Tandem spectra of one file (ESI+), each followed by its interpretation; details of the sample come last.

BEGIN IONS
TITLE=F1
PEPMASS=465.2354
70.0668 9
84.0812 9 C5H10N+
86.0968 46 C5H12N+
110.0716 19 C5H8N3+
120.0805 100 C8H10N+
121.0823 9
123.0761 8 C3H11N2O3+
127.0846 8
129.1022 20 C6H13N2O+
130.0885 8
136.0759 53 C8H10NO+
141.0671 34 C6H9N2O2+
143.1189 12 C7H15N2O+
155.0763 9
159.0760 41 C6H11N2O3+
160.0826 8
166.0847 19
173.1286 7 C8H17N2O2+
177.0550 13 C10H9O3+
187.0715 26 C7H11N2O4+
197.1270 8 C10H17N2O2+
200.1344 9
201.1202 15
204.1017 10 C12H14NO2+
215.1404 8 C10H19N2O3+
217.0931 7 C7H13N4O4+
229.1152 9 C5H17N4O6+
234.1181 17
235.1078 24 C12H15N2O3+
243.1291 8 C6H19N4O6+
260.1964 10 C12H26N3O3+
263.1375 17 C14H19N2O3+
279.1691 12 C15H23N2O3+
280.1733 7 C12H26NO6+
322.2114 7 C17H28N3O3+
407.2234 8
END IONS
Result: Likely formula C22H32N4O7 ([M+H]+, ion C22H33N4O7+). Estimated probability 0.86. Retention 203 s.

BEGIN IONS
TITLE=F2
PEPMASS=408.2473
84.0455 32 C4H6NO+
84.0808 17 C5H10N+
86.0970 87 C5H12N+
102.0552 37 C4H8NO2+
110.0702 32 C5H8N3+
120.0806 100 C8H10N+
121.0842 11
129.1006 45 C6H13N2O+
130.0854 44 C6H12NO2+
132.0805 17 C9H10N+
136.0753 46 C8H10NO+
147.1124 80 C6H15N2O2+
155.0817 50 C7H11N2O2+
156.0735 9
157.1333 30 C8H17N2O+
159.0914 23 C10H11N2+
173.0928 21 C7H13N2O3+
183.0718 9
183.1427 8
185.1262 22
197.1268 21 C10H17N2O2+
199.1057 9 C9H15N2O3+
199.1774 13
201.0872 11 C8H13N2O4+
201.1231 10 C9H17N2O3+
211.1427 9 C11H19N2O2+
215.1380 73 C10H19N2O3+
216.1410 11
242.1848 8 C12H24N3O2+
243.1336 67 C11H19N2O4+
249.1233 8 C13H17N2O3+
251.1543 11
260.1977 48 C12H26N3O3+
314.1704 14 C14H24N3O5+
356.2174 10 C17H30N3O5+
373.2818 13
END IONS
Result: Likely formula C21H33N3O5 ([M+H]+, ion C21H34N3O5+). This scan alone may not settle the call. Estimated probability 0.72. Retention 203 s.

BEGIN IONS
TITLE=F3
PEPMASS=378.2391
70.0663 12 C4H8N+
72.0821 23 C4H10N+
86.0965 94 C5H12N+
87.0997 6
110.0697 13 C5H8N3+
120.0811 100 C8H10N+
121.0814 5
129.1054 6
130.0491 5 C5H8NO3+
130.0706 6
131.0460 6 C4H7N2O3+
132.1002 5 C6H14NO2+
147.1144 8
154.0372 7
159.0873 5
161.0971 7 C11H13O+
162.0234 6
163.1109 5 C11H15O+
166.0856 24 C9H12NO2+
172.1121 12 C12H14N+
173.1276 6 C8H17N2O2+
176.1063 14 C11H14NO+
179.0281 5
185.1640 62 C10H21N2O+
186.1670 7
187.0891 11
191.1422 5 C13H19O+
199.0740 6 C13H11O2+
201.1208 6
213.1584 7 C11H21N2O2+
217.1341 11 C13H17N2O+
219.1507 6 C13H19N2O+
229.1522 53 C11H21N2O3+
231.0437 7
265.1525 7 C14H21N2O3+
272.1726 5
END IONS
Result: [M+H]+ of C20H31N3O4; a weak lead is Val-Ile-Phe, CCC(C)C(NC(=O)C(N)C(C)C)C(=O)NC(Cc1ccccc1)C(=O)O or something close to it. Likely class: Polypeptides. Estimated probability 0.52. Retention 204 s.
Structure candidates for C20H31N3O4 [M+H]+, most likely first: Val-Leu-Phe, CC(C)CC(NC(=O)C(N)C(C)C)C(=O)NC(Cc1ccccc1)C(=O)O 19%; Val-Ile-Phe, CCC(C)C(NC(=O)C(N)C(C)C)C(=O)NC(Cc1ccccc1)C(=O)O 8%; none of these 73%

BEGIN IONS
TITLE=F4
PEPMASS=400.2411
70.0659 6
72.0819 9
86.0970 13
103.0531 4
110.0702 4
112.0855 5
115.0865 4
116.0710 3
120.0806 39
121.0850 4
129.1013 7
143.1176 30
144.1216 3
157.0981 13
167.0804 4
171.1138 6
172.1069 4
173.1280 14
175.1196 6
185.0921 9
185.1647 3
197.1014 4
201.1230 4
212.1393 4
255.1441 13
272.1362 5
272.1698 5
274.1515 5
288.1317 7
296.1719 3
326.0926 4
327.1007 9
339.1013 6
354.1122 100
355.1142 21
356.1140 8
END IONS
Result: Small ions: 120.0806 C8H10N+, 86.0970 C5H12N+, 72.0819 C4H10N+, 70.0659 C4H8N+. Retention 205 s.

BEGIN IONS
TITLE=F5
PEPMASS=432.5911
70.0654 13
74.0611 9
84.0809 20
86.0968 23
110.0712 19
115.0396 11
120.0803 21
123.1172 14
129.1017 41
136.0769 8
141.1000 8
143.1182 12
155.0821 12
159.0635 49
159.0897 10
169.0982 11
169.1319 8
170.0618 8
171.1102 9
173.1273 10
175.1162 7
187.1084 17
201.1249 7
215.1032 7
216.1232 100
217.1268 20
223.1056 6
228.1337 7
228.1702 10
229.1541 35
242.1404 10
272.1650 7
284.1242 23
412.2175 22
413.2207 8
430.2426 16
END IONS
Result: Small ions: 123.1172 C9H15+, 86.0968 C5H12N+, 84.0809 C5H10N+, 74.0611 C3H8NO+, 70.0654 C4H8N+. Retention 206 s.

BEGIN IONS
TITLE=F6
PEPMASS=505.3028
70.0661 10 C4H8N+
86.0966 8 C5H12N+
120.0807 3
136.0752 42 C8H10NO+
137.0777 4
183.1485 6 C10H19N2O+
229.1544 100 C11H21N2O3+
230.1576 15
249.1587 14 C14H21N2O2+
250.1627 2
392.2177 3
END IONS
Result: [M+H]+ of C26H40N4O6; a weak lead is CCC(C)C(NC(=O)C1CCCN1C(=O)C(NC(=O)C(N)Cc1ccc(O)cc1)C(C)CC)C(=O)O or something close to it. Estimated probability 0.53. Retention 206 s.

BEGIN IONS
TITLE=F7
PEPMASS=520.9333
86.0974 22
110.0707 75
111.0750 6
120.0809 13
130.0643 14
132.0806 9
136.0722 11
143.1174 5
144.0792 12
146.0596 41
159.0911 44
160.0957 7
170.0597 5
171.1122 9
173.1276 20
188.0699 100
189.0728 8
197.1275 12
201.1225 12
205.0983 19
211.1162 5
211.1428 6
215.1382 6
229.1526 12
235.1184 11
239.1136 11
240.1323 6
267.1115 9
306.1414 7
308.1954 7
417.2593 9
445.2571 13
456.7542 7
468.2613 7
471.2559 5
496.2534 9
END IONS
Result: Small ions: 132.0806 C9H10N+, 120.0809 C8H10N+, 86.0974 C5H12N+. Retention 207 s.

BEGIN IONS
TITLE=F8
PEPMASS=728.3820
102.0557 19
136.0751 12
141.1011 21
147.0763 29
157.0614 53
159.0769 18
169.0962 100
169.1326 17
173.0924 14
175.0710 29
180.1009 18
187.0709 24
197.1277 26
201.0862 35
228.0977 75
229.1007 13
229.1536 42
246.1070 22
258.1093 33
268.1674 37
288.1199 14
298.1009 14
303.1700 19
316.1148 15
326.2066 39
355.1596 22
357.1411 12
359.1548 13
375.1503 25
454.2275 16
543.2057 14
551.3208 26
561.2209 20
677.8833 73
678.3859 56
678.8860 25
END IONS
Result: Small ions: 102.0557 C4H8NO2+. Retention 208 s.

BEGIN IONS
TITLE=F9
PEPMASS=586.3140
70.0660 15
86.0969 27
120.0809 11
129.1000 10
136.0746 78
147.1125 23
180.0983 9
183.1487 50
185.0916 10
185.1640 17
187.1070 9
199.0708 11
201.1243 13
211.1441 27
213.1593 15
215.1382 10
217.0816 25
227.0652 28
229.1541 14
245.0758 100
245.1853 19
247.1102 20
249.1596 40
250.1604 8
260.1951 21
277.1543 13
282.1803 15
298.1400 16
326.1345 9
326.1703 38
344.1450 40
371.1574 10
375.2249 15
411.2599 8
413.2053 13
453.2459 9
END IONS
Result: Small ions: 120.0809 C8H10N+, 86.0969 C5H12N+, 70.0660 C4H8N+. Retention 209 s.

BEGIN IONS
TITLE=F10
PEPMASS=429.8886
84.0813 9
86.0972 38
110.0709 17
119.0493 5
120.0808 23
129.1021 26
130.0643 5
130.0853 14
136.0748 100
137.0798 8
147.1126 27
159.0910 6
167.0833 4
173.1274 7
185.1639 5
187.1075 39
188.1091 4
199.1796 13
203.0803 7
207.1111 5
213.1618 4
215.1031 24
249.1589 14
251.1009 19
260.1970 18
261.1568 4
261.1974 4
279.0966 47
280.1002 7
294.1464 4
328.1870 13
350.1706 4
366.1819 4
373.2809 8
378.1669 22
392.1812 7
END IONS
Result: Small ions: 120.0808 C8H10N+, 86.0972 C5H12N+, 84.0813 C5H10N+. Retention 209 s.

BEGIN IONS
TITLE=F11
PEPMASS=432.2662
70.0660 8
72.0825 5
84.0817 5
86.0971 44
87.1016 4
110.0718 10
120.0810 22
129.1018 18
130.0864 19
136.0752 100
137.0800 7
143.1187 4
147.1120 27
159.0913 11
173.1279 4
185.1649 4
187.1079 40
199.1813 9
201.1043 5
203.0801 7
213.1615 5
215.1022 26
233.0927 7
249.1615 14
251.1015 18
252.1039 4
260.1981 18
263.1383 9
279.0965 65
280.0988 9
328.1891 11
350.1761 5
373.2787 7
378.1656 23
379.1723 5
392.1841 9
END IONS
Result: Small ions: 120.0810 C8H10N+, 86.0971 C5H12N+, 84.0817 C5H10N+, 70.0660 C4H8N+. Retention 210 s.

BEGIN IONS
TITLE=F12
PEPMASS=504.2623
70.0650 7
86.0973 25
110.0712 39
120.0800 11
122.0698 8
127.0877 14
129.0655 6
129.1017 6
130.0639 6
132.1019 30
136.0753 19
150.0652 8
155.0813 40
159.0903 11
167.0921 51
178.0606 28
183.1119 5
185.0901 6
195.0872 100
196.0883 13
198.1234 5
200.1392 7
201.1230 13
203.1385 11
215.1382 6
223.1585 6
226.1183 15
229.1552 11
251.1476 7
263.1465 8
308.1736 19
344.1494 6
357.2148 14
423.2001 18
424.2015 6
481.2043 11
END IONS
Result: Small ions: 127.0877 C6H11N2O+, 86.0973 C5H12N+, 70.0650 C4H8N+. Retention 210 s.

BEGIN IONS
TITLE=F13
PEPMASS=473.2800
70.0658 8 C4H8N+
72.0816 9 C4H10N+
86.0963 10 C5H12N+
110.0706 5 C5H8N3+
120.0804 100 C8H10N+
121.0840 11
130.0494 5 C5H8NO3+
143.1171 64 C7H15N2O+
144.1216 3
157.0974 17 C7H13N2O2+
158.0910 10 C6H12N3O2+
159.0915 9 C10H11N2+
167.0818 15 C8H11N2O2+
171.1122 20 C8H15N2O2+
173.1287 13 C8H17N2O2+
175.1192 21 C6H15N4O2+
185.0920 32 C8H13N2O3+
185.1626 4
186.0932 5
201.1234 13 C9H17N2O3+
215.1115 14
217.1329 8 C13H17N2O+
229.1530 6 C11H21N2O3+
232.1409 12
245.1283 7 C14H17N2O2+
280.1652 13 C14H22N3O3+
298.1749 12 C14H24N3O4+
314.1834 10
314.6922 29
315.1960 10
331.2093 19
332.1599 5
388.2290 3
397.2440 4
444.2924 17
445.2964 5
END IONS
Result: Likely formula C22H40N4O5S ([M+H]+, ion C22H41N4O5S+). This scan alone may not settle the call. Estimated probability 0.81. Retention 211 s.

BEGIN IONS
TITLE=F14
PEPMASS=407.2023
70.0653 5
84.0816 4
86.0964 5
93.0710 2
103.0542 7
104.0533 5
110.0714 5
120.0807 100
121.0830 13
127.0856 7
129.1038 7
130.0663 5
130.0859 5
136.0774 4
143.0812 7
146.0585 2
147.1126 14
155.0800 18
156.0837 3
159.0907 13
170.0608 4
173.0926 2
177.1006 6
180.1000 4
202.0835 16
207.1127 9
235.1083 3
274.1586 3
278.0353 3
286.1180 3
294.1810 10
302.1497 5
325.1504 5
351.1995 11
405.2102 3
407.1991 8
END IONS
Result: Small ions: 120.0807 C8H10N+, 103.0542 C8H7+, 86.0964 C5H12N+. Retention 212 s.

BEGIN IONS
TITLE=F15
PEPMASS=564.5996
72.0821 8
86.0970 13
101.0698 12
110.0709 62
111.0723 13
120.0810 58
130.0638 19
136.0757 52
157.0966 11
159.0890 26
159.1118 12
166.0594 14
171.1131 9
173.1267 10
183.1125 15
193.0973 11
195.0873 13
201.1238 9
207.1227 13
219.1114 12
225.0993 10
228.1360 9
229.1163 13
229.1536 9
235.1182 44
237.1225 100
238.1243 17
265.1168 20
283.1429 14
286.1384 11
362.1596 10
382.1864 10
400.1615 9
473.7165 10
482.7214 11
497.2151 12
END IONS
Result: Small ions: 120.0810 C8H10N+, 101.0698 C4H9N2O+, 86.0970 C5H12N+, 72.0821 C4H10N+. Retention 212 s.

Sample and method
Species: Mus musculus
MS platform: impact
This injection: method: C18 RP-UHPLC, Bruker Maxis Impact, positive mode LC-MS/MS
Tags: GNPS, Metabolomics, mus musculus
Accession: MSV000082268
